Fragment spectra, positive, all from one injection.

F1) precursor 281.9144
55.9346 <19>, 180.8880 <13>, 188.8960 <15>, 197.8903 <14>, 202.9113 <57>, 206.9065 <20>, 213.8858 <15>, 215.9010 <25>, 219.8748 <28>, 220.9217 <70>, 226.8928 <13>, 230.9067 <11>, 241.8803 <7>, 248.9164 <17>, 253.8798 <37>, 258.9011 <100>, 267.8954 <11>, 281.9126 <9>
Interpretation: Likely inorganic or metal-containing ion. Confidence 0.80. Retention time: 104 s.

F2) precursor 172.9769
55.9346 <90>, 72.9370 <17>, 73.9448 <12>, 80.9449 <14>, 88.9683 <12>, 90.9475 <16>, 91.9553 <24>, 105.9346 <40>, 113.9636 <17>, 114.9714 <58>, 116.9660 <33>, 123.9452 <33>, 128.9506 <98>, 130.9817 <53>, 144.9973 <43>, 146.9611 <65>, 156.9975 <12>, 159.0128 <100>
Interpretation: Likely inorganic or metal-containing ion. Confidence 0.80. Retention time: 104 s.

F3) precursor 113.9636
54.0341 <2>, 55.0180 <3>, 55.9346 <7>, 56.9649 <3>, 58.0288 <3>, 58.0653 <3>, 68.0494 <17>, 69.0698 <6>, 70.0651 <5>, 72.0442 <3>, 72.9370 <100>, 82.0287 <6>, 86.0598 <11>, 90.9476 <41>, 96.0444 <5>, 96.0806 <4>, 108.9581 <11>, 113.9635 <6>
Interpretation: Reads as iron adduct ion (FeC2H4NO+). Confidence 0.97. Retention time: 104 s.

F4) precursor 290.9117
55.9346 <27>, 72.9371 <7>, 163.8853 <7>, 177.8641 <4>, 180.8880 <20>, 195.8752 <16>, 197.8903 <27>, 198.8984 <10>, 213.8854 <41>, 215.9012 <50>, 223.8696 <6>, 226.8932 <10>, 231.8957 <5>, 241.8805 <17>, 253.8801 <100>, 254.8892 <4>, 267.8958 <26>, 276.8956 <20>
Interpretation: Likely inorganic or metal-containing ion. Confidence 0.80. Retention time: 104 s.

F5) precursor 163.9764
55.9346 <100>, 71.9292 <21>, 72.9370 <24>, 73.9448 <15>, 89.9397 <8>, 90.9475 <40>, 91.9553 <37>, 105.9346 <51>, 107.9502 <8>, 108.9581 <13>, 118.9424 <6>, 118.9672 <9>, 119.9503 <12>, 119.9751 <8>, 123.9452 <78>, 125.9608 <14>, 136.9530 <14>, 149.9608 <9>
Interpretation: Likely inorganic or metal-containing ion. Confidence 0.80. Retention time: 104 s.

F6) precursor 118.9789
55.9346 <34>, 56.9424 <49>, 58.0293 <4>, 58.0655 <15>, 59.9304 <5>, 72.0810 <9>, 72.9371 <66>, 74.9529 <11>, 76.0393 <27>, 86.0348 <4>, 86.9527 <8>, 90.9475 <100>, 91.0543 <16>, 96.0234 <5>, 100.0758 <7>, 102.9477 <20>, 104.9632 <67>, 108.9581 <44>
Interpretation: Likely inorganic or metal-containing ion. Confidence 0.80. Retention time: 105 s.

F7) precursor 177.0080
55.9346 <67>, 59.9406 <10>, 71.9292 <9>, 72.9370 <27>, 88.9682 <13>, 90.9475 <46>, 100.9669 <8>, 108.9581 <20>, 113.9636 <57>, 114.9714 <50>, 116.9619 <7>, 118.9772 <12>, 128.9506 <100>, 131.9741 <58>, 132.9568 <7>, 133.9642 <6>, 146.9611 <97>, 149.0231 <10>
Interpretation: Likely inorganic or metal-containing ion. Confidence 0.80. Retention time: 105 s.

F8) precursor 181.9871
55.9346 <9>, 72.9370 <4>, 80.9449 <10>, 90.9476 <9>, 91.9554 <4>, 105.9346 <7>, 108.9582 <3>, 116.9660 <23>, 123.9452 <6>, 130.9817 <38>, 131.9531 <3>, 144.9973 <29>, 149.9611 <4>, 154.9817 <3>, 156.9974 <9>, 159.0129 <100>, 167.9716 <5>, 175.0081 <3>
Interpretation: Likely inorganic or metal-containing ion. Confidence 0.80. Retention time: 105 s.

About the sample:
MS platform: Q Exactive
Run type: blank
Study: BAAT knockout mouse metabolome
